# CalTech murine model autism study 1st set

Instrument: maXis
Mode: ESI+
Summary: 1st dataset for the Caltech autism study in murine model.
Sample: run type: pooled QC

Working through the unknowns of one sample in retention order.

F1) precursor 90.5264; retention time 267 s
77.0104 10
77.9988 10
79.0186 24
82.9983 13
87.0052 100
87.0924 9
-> Formula: undetermined. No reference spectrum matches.

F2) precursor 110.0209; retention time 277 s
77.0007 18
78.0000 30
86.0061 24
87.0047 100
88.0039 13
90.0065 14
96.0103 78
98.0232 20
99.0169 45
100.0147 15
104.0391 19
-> Reads as magnesium adduct ion (MgC2H7O2Na+).

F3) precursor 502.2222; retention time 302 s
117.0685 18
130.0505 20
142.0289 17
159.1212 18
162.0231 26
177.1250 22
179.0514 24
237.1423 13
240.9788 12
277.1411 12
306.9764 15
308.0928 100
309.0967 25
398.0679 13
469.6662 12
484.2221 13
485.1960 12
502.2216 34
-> Precursor loses NH3 to 485.1960. Formula candidates: C22H36N3O8S+, score 0.13. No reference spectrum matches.

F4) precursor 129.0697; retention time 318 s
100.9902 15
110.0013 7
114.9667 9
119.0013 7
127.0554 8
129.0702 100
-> Best ion formula, uncertain: C10H9+.

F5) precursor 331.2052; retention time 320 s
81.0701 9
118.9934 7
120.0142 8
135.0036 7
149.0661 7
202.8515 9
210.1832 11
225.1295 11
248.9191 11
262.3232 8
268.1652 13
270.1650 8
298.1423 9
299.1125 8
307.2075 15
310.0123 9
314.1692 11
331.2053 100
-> Best ion formula, uncertain: C16H31N2O3S+. A better scan would help confirm this.

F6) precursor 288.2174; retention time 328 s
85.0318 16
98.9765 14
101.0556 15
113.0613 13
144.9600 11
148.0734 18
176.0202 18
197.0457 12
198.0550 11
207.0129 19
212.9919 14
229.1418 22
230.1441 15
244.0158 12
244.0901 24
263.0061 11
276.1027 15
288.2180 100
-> Best ion formula, uncertain: C15H30NO4+. A better scan would help confirm this. Some main peaks are unassigned, so the spectrum may be mixed.

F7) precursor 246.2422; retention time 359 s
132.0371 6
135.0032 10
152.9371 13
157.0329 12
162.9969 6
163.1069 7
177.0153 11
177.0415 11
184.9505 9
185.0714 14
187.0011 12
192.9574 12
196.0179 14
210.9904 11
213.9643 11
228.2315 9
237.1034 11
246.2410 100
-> Precursor loses H2O to 228.2315. Best ion formula, uncertain: C14H32NO2+. A better scan would help confirm this. Some main peaks are unassigned, so the spectrum may be mixed.

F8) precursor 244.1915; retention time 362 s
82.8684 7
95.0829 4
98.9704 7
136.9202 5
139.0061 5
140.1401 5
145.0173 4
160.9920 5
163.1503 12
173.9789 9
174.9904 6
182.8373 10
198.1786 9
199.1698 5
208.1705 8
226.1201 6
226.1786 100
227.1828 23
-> C13H26NO3+; most likely C13H25NO3 as [M+H]+. No structure assigned.

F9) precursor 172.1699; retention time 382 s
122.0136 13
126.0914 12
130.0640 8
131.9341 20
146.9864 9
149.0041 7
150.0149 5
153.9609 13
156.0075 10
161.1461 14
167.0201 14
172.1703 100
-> Best ion formula, uncertain: C10H22NO+.

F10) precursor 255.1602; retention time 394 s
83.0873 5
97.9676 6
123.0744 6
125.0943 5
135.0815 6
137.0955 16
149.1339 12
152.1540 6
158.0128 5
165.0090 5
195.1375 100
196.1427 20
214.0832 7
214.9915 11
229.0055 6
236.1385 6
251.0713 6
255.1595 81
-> Precursor loses C2H4O2 to 195.1375. Best ion formula, uncertain: C14H23O4+. A better scan would help confirm this.

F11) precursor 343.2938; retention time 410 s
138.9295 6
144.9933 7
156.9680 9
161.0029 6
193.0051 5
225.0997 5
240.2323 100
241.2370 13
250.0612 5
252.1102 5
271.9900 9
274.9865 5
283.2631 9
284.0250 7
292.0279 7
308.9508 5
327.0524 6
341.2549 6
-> Best ion formula, uncertain: C19H39N2O3+.

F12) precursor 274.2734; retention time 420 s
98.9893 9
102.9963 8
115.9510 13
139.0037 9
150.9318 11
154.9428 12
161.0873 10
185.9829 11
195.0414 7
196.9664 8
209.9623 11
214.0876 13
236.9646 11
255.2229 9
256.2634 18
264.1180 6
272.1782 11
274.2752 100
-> Precursor loses H2O to 256.2634. Best ion formula, uncertain: C16H36NO2+.

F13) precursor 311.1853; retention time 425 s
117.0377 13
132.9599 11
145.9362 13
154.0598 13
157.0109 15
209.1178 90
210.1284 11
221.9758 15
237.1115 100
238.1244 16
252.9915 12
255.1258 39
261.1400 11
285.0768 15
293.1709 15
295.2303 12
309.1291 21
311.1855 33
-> Best ion formula, uncertain: C17H27O5+.

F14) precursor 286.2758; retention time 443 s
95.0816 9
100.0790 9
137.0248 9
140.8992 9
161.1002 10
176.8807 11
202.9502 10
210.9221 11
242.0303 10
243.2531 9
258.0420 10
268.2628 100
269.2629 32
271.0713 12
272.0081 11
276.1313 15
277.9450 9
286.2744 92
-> Ion formula C17H36NO2+; adduct and structure open. A better scan would help confirm this.

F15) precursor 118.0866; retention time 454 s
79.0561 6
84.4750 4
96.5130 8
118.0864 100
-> Best ion formula, uncertain: C5H12NO2+. A better scan would help confirm this.

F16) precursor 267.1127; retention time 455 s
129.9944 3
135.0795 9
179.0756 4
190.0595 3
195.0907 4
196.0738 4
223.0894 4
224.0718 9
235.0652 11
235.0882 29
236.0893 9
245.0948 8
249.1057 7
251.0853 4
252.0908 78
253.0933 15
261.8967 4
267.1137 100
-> Ion formula C16H15N2O2+; adduct and structure open. A better scan would help confirm this.

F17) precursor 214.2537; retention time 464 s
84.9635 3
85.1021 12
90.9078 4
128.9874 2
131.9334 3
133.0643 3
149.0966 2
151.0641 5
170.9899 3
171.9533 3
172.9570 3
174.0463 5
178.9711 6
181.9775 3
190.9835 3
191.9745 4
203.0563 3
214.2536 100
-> Best ion formula, uncertain: C14H32N+. A better scan would help confirm this.

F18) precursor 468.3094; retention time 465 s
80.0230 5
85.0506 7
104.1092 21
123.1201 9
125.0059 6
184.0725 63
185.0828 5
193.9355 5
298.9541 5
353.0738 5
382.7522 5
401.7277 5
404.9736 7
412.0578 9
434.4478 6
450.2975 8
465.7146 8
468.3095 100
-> Precursor loses H2O to 450.2975. Best ion formula, uncertain: C22H47NO7P+.

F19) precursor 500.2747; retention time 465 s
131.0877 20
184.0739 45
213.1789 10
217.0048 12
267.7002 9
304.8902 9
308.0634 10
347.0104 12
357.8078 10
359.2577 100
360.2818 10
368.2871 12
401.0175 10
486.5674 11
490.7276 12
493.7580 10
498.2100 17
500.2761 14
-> Best ion formula, uncertain: C25H43NO7P+.

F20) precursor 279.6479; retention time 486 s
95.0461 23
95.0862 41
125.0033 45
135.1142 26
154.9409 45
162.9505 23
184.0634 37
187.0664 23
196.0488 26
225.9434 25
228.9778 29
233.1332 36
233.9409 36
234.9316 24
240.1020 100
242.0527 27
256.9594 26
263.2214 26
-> Formula: undetermined. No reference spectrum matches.

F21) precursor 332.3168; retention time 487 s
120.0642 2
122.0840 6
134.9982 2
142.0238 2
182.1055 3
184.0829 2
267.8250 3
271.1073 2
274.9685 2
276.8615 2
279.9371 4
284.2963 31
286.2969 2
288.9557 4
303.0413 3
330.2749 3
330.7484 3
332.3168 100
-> Best ion formula, uncertain: C19H42NO3+. A better scan would help confirm this.

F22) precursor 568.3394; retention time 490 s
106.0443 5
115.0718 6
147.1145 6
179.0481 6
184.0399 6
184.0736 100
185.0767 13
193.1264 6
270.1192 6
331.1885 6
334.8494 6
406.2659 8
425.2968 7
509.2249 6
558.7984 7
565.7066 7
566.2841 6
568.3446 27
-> Tentatively the lipid LPC 22:6 (C30H50NO7P, [M+H]+).

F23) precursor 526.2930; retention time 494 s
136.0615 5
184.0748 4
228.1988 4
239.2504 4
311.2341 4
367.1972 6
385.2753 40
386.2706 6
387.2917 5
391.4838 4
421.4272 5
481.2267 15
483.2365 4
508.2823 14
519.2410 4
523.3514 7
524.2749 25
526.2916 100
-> Precursor loses H2O to 508.2823, C2H8NO4P to 385.2753. Best ion formula, uncertain: C27H45NO7P+.

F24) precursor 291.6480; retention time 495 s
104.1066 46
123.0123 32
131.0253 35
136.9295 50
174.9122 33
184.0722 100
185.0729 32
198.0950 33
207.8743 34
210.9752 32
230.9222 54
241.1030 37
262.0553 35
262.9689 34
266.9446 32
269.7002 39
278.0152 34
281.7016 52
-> Formula: undetermined. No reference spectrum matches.

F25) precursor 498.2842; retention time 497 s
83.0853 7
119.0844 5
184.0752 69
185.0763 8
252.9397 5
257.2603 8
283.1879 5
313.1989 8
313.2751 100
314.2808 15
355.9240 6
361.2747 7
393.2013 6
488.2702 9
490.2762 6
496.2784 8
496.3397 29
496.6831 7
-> Best ion formula, uncertain: C22H45NO9P+.
